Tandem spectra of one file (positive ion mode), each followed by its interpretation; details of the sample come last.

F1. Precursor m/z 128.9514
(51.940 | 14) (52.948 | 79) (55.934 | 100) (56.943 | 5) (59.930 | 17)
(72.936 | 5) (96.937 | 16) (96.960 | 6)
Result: Likely inorganic or metal-containing ion.

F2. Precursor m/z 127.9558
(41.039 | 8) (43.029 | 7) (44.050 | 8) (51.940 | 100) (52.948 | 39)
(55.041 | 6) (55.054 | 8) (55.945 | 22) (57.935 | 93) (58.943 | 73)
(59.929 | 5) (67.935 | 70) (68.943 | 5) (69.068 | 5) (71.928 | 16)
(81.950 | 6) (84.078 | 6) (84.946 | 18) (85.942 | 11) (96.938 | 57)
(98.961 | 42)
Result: Likely inorganic or metal-containing ion.

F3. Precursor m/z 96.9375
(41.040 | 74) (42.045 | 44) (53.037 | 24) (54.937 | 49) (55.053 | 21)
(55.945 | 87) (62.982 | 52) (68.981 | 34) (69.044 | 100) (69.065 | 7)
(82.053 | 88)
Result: Likely inorganic or metal-containing ion. This scan alone may not settle the call.

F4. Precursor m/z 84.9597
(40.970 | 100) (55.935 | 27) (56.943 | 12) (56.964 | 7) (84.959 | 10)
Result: Likely inorganic or metal-containing ion.

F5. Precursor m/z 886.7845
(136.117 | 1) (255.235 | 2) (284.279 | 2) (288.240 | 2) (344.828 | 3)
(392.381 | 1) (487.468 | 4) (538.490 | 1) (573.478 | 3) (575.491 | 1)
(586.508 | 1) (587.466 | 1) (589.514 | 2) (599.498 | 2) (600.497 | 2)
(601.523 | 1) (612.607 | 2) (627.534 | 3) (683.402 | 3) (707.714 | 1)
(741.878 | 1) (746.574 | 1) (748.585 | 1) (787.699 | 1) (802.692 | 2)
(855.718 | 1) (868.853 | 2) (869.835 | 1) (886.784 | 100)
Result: Best ion formula, uncertain: C56H104NO6+.

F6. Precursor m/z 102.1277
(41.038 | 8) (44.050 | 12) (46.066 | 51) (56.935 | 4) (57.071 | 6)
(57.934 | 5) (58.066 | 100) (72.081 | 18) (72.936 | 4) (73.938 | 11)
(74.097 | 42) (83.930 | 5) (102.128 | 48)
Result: Likely Triethylamine, CCN(CC)CC (C6H15N, [M+H]+). Class: Organonitrogen compounds.
Chance of each structure for C6H15N [M+H]+: Triethylamine, CCN(CC)CC: 80% | other: 20%
Peak assignments: 102.128 = C6H16N+ precursor | 74.097 = C4H12N+ loss of C2H4 | 72.081 = C4H10N+ loss of C2H6 | 58.066 = C3H8N+ loss of C3H8 | 57.071 = C4H9+ loss of C2H7N | 46.066 = C2H8N+ loss of C4H8 | 44.050 = C2H6N+ loss of C4H10 | 41.038 = C3H5+ loss of C3H11N

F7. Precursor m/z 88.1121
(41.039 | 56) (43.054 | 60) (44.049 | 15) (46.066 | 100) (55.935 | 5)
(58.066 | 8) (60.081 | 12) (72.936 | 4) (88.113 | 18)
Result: Ion C5H14N+, likely [M+H]+ of C5H13N; structure open.
Chance of each structure for C5H13N [M+H]+: N-ethylpropan-1-amine, CCCNCC: 16% | N,N-dimethylpropan-1-amine, CCCN(C)C: 8% | N-ethylpropan-2-amine, CCNC(C)C: 4% | methanidyl-methyl-propan-2-ylazanium, [CH2-][NH+](C)C(C)C: 3% | other: 69%
Peak assignments: 88.113 = C5H14N+ precursor | 60.081 = C3H10N+ loss of C2H4 | 46.066 = C2H8N+ loss of C3H6 | 44.049 = C2H6N+ loss of C3H8 | 43.054 = C3H7+ loss of C2H7N | 41.039 = C3H5+ loss of C2H9N

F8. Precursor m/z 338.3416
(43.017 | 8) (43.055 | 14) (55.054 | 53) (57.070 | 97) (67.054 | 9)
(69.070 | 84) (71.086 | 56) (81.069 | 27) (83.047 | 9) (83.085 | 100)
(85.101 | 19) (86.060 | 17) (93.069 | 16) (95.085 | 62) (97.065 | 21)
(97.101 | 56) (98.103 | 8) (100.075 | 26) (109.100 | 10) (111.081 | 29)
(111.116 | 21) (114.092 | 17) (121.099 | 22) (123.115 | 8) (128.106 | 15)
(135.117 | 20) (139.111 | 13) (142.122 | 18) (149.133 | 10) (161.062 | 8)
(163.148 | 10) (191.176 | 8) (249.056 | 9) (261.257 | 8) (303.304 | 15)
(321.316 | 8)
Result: Losses from the precursor: H2O + NH3 to 303.304. Fragments with one fitting formula: 135.117 C10H15+, 111.081 C7H11O+, 97.101 C7H13+, 97.065 C6H9O+, 95.085 C7H11+, 86.060 C4H8NO+, 85.101 C6H13+, 83.085 C6H11+, 81.069 C6H9+, 71.086 C5H11+, 67.054 C5H7+, 57.070 C4H9+, 55.054 C4H7+, 43.017 C2H3O+.

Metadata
Species: Homo sapiens
Acquired on: 6545 Q-TOF LC/MS
Dose: 05 uL injection
Dataset: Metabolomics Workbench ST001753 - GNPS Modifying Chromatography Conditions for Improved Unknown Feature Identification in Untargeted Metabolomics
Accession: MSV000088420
